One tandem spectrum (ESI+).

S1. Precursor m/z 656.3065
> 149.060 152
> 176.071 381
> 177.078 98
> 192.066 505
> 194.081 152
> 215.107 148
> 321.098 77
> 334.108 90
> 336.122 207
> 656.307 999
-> Candidate ion formulas, none certain: C35H46NO11+ 0.77. If right, neutral C35H45NO11, [M+H]+. Under C35H46NO11+: assigned ions: 336.122 C20H18NO4+, 334.108 C20H16NO4+, 321.098 C16H17O7+, 215.107 C14H15O2+, 194.081 C10H12NO3+, 192.066 C10H10NO3+, 176.071 C10H10NO2+, 149.060 C9H9O2+. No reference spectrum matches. Collision energy 27.5.

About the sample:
Species named by the depositors: Coptis chinensis
Instrument: Q Exactive
Dataset: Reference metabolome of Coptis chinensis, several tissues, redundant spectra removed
